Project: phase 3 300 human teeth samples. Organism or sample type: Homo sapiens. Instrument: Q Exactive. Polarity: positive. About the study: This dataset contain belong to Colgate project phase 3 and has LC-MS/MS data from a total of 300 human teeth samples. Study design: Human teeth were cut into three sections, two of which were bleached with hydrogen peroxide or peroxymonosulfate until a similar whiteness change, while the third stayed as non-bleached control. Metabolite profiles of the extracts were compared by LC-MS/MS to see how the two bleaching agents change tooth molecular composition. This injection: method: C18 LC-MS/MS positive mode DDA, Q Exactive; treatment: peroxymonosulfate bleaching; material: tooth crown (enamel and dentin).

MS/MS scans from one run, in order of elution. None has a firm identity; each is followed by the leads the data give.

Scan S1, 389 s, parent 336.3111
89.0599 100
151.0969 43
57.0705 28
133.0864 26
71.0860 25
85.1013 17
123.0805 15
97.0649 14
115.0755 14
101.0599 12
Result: Best ion formula, uncertain: C18H42NO4+. Another ion of the same compound would help confirm this. Confidence 0.80.
Annotated peaks: 57.0705 C4H9+; 71.0860 C5H11+; 85.1013 C6H13+; 97.0649 C6H9O+; 101.0599 C5H9O2+; 115.0755 C6H11O2+; 151.0969 C6H15O4+ (loss of C12H27N)

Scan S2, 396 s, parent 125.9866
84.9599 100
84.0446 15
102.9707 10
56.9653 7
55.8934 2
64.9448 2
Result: Probably not a sample metabolite as such: calcium adduct ion, CaC3H4NO2+. Confidence 0.65.

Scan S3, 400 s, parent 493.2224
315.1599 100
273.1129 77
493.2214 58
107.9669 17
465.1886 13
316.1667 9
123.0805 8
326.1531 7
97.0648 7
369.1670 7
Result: Fragments with one fitting formula: 97.0648 C6H9O+.

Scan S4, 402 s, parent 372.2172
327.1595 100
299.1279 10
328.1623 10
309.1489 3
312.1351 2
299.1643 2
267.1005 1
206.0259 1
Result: Best ion formula, uncertain: C22H30NO4+. Confidence 0.69.
Annotated peaks: 299.1279 C18H19O4+ (loss of C4H11N); 327.1595 C20H23O4+ (loss of C2H7N)

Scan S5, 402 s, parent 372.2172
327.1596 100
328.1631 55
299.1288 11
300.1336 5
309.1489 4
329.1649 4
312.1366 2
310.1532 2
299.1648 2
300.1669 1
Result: Best ion formula, uncertain: C22H30NO4+. Confidence 0.69.
Annotated peaks: 299.1288 C18H19O4+ (loss of C4H11N); 309.1489 C20H21O3+ (loss of C2H9NO); 327.1596 C20H23O4+ (loss of C2H7N)

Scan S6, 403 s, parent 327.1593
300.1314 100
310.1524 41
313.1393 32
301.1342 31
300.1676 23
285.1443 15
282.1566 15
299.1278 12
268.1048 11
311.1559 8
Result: Reads as metal adduct ion. Confidence 0.55.

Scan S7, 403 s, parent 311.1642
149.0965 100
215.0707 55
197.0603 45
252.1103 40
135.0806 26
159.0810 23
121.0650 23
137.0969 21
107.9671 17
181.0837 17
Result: Ion C20H23O3+, likely [M+H]+ of C20H22O3; structure open. This scan alone may not settle the call. Confidence 0.74.
Chance of each structure for C20H22O3 [M+H]+: 3,6-dihydroxy-1,1,10-trimethyl-7-propan-2-ylanthracen-2-one, Cc1c2c(cc3cc(C(C)C)c(O)cc13)C(C)(C)C(=O)C(O)=C2, p=0.11; CC(C)C1=CC2=CC=C3C(C)(C)C(=O)C=CC3(C)C2=C(O)C1=O (in silico), p=0.03; not listed, p=0.86
Annotated peaks: 121.0650 C8H9O+ (loss of C12H14O2); 135.0806 C9H11O+ (loss of C11H12O2); 137.0969 C9H13O+ (loss of C11H10O2); 149.0965 C10H13O+ (loss of C10H10O2); 159.0810 C11H11O+ (loss of C9H12O2); 197.0603 C13H9O2+ (loss of C7H14O); 215.0707 C13H11O3+ (loss of C7H12)

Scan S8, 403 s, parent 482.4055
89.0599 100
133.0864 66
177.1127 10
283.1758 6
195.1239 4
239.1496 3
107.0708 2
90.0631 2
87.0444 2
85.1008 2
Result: Ion C25H56NO7+, likely [M+NH4]+ of C25H52O7; structure open. Class: Organooxygen compounds. Confidence 0.88.
Chance of each structure for C25H52O7 [M+NH4]+: CCCCCCCCCCCCCOCCOCCOCCOCCOCCOCCO, p=0.27; CCCCCCCCCCCC(C)OCCOCCOCCOCCOCCOCCO (in silico), p=0.08; not listed, p=0.65
Annotated peaks: 283.1758 C12H27O7+ (loss of C13H29N)
